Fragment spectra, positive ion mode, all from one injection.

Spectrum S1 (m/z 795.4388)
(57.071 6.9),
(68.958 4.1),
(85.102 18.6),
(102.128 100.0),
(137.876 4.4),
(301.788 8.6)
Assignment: Fragments with one fitting formula: 102.128 C6H16N+, 85.102 C6H13+. Formula: undetermined. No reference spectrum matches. Elutes at 4.1 min. Collision energy 40.

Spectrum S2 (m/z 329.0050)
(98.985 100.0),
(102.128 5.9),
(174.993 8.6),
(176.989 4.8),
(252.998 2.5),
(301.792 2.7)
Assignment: Best ion formula, uncertain: C9H19Cl3O4P+. What was isolated is the M+2 isotope of that ion. Elutes at 4.3 min. Collision energy 40.

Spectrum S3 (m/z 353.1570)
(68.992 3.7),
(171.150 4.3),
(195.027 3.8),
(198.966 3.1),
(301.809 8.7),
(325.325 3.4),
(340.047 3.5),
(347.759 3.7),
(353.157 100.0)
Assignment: Ion formula C16H26NaO7+; adduct and structure open. This ion alone may not settle the call. Elutes at 4.2 min. Collision energy 40.

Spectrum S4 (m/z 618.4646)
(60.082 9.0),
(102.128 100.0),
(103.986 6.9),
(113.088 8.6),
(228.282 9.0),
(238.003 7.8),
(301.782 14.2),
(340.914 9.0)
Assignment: Fragments with one fitting formula: 102.128 C6H16N+, 60.082 C3H10N+. Formula: undetermined. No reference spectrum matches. Elutes at 4.1 min. Collision energy 40.

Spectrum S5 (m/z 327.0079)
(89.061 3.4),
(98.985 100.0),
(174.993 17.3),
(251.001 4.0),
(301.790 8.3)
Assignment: Best ion formula, uncertain: C9H19Cl3O4P+. Elutes at 4.3 min. Collision energy 40.
Chance of each structure for C9H18Cl3O4P [M+H]+: 0.30 Tris(1-chloro-2-propyl)phosphate, CC(CCl)OP(=O)(OC(C)CCl)OC(C)CCl; 0.04 Tris(2-chloropropyl) phosphate, CC(Cl)COP(=O)(OCC(C)Cl)OCC(C)Cl; 0.66 something else

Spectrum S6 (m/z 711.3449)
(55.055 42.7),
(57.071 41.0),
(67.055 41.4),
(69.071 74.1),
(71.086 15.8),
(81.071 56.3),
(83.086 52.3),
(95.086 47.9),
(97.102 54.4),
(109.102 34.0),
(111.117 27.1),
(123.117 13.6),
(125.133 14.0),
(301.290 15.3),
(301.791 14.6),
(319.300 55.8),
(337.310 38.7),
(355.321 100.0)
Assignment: Fragments with one fitting formula: 109.102 C8H13+, 97.102 C7H13+, 95.086 C7H11+, 83.086 C6H11+, 81.071 C6H9+, 69.071 C5H9+, 67.055 C5H7+, 57.071 C4H9+. Formula: undetermined. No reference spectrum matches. Elutes at 4.1 min. Collision energy 40.

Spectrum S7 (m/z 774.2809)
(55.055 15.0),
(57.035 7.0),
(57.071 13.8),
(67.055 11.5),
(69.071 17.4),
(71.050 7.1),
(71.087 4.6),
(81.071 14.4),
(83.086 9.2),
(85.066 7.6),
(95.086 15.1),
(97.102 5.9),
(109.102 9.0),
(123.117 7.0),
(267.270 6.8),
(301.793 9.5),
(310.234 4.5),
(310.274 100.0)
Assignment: Fragments with one fitting formula: 109.102 C8H13+, 95.086 C7H11+, 85.066 C5H9O+, 83.086 C6H11+, 81.071 C6H9+, 69.071 C5H9+, 57.071 C4H9+, 55.055 C4H7+. Formula: undetermined. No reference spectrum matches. Elutes at 4.0 min. Collision energy 40.

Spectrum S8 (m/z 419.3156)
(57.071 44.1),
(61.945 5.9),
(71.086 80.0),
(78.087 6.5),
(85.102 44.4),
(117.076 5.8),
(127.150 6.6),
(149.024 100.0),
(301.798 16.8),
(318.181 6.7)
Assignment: Fragments with one fitting formula: 85.102 C6H13+, 71.086 C5H11+, 57.071 C4H9+. Formula: undetermined. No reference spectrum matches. Elutes at 3.9 min. Collision energy 40.

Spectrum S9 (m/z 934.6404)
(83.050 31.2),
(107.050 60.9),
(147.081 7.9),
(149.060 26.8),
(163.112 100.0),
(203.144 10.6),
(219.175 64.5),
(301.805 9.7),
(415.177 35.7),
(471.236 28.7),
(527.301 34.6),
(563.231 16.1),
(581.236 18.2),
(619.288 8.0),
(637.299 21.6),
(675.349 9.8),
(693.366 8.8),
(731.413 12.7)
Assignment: Likely CC(C)(C)c1cc(CCC(=O)OCC(CO)(COC(=O)CCc2cc(C(C)(C)C)c(O)c(C(C)(C)C)c2)COC(=O)CCc2cc(C(C)(C)C)c(O)c(C(C)(C)C)c2)cc(C(C)(C)C)c1O (C56H84O10, [M+NH4]+). Elutes at 4.0 min. Collision energy 40.
Chance of each structure for C56H84O10 [M+NH4]+: 0.75 CC(C)(C)c1cc(CCC(=O)OCC(CO)(COC(=O)CCc2cc(C(C)(C)C)c(O)c(C(C)(C)C)c2)COC(=O)CCc2cc(C(C)(C)C)c(O)c(C(C)(C)C)c2)cc(C(C)(C)C)c1O; 0.25 something else

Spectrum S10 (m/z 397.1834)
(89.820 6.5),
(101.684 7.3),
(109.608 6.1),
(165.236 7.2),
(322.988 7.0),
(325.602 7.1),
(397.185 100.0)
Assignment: Ion formula C18H30NaO8+; adduct and structure open. This ion alone may not settle the call. Elutes at 4.2 min. Collision energy 40.

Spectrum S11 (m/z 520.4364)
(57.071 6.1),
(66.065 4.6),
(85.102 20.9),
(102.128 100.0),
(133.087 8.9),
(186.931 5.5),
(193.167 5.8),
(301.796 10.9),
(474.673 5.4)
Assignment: Fragments with one fitting formula: 133.087 C6H13O3+, 102.128 C6H16N+, 85.102 C6H13+. Ranked ion formulas (unconfirmed): C32H58NO4+ (score 0.81, explains 54%). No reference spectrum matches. Elutes at 3.9 min. Collision energy 40.

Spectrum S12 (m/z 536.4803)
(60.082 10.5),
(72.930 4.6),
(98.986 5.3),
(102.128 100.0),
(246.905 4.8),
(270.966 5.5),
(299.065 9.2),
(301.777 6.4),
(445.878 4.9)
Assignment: Fragments with one fitting formula: 102.128 C6H16N+, 60.082 C3H10N+. Ranked ion formulas (unconfirmed): C37H62NO+ (score 0.24, explains 44%); C30H67NO4P+ (score 0.11, explains 44%). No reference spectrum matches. Elutes at 4.3 min. Collision energy 40.

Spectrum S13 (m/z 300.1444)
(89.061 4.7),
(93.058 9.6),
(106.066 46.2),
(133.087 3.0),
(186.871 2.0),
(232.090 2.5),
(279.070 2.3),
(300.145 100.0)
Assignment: Fragments with one fitting formula: 133.087 C6H13O3+, 106.066 C7H8N+, 89.061 C4H9O2+. Ranked ion formulas (unconfirmed): C14H22NO6+ (score 0.77, explains 75%). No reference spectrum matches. Elutes at 4.0 min. Collision energy 40.

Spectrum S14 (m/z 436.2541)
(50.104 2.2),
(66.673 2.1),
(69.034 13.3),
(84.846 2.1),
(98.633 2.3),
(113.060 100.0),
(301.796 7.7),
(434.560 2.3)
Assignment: Likely formula C20H34O9 ([M+NH4]+, ion C20H38NO9+). Class: Carboxylic acids and derivatives. Elutes at 4.4 min. Collision energy 40.
Chance of each structure for C20H34O9 [M+NH4]+: 0.56 C=C(C)C(=O)OCCOCCOCCOCCOCCOCCOC(=O)C(=C)C; 0.44 something else

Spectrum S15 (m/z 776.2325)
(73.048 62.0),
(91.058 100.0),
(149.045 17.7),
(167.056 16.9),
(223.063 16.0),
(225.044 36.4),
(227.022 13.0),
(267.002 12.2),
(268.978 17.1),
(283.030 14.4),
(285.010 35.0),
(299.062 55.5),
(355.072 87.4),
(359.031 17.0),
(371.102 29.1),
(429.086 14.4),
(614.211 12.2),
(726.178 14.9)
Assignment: Reads as siloxane background ion. Elutes at 4.2 min. Collision energy 40.

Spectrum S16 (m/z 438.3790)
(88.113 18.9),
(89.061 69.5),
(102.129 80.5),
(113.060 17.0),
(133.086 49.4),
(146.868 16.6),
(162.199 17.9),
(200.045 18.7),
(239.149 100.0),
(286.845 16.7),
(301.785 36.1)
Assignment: Ion formula C23H52NO6+; adduct and structure open. Elutes at 4.2 min. Collision energy 40.

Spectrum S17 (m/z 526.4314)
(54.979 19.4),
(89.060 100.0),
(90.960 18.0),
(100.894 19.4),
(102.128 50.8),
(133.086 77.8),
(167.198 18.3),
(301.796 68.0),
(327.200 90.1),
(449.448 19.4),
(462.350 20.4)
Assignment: Ion formula C27H60NO8+; adduct and structure open. This scan alone may not settle the call. Elutes at 4.3 min. Collision energy 40.

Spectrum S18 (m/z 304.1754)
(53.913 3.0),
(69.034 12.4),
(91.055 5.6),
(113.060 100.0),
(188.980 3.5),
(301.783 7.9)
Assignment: Likely C=C(C)C(=O)OCCOCCOCCOC(=O)C(=C)C (C14H22O6, [M+NH4]+). Class: Carboxylic acids and derivatives. Elutes at 4.4 min. Collision energy 40.
Chance of each structure for C14H22O6 [M+NH4]+: 0.74 C=C(C)C(=O)OCCOCCOCCOC(=O)C(=C)C; 0.26 something else

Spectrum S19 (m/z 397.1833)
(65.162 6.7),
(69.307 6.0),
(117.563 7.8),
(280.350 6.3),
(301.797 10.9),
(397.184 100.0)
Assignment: Ion formula C18H30NaO8+; adduct and structure open. This ion alone may not settle the call. Elutes at 4.1 min. Collision energy 40.

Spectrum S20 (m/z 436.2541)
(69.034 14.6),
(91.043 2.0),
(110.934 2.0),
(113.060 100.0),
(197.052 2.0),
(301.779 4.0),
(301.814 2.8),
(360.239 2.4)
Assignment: [M+NH4]+ of C20H34O9; best candidate, uncertain: C=C(C)C(=O)OCCOCCOCCOCCOCCOCCOC(=O)C(=C)C. Class: Carboxylic acids and derivatives. Elutes at 4.4 min. Collision energy 40.
Chance of each structure for C20H34O9 [M+NH4]+: 0.68 C=C(C)C(=O)OCCOCCOCCOCCOCCOCCOC(=O)C(=C)C; 0.32 something else

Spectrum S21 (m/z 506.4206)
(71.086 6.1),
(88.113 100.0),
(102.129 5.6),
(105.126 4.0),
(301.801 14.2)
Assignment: Fragments with one fitting formula: 102.129 C6H16N+, 88.113 C5H14N+, 71.086 C5H11+. Ranked ion formulas (unconfirmed): C31H56NO4+ (score 0.85, explains 72%). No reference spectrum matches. Elutes at 3.9 min. Collision energy 40.

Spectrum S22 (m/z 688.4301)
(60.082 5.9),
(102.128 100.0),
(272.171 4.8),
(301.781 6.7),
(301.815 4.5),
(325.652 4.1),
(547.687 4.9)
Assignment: Fragments with one fitting formula: 102.128 C6H16N+, 60.082 C3H10N+. Ranked ion formulas (unconfirmed): C32H68NO10P2+ (score 0.11, explains 62%). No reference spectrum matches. Elutes at 4.4 min. Collision energy 40.

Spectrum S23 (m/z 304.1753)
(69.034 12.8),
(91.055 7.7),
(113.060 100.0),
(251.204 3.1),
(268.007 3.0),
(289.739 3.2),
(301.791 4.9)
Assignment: Likely C=C(C)C(=O)OCCOCCOCCOC(=O)C(=C)C (C14H22O6, [M+NH4]+). Class: Carboxylic acids and derivatives. Elutes at 4.0 min. Collision energy 40.
Chance of each structure for C14H22O6 [M+NH4]+: 0.75 C=C(C)C(=O)OCCOCCOCCOC(=O)C(=C)C; 0.25 something else

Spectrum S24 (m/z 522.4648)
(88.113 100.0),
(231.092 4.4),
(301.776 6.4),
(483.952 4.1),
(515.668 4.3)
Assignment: Fragments with one fitting formula: 88.113 C5H14N+. Ranked ion formulas (unconfirmed): C36H60NO+ (score 0.12, explains 53%). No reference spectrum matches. Elutes at 4.3 min. Collision energy 40.

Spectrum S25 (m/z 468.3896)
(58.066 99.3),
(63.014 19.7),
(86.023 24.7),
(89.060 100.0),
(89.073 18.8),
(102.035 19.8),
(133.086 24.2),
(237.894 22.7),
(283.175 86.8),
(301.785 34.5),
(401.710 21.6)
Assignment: Best ion formula, uncertain: C24H54NO7+. Elutes at 4.3 min. Collision energy 40.

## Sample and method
MS platform: Thermo Q Exactive HF hybrid Orbitrap
Study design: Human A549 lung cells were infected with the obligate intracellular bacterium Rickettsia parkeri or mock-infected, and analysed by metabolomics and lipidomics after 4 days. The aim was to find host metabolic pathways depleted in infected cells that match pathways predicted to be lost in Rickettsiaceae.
Run type: blank
Data set: Evolutionary genomics identifies host-directed therapeutics to treat intracellular bacterial infections
Repository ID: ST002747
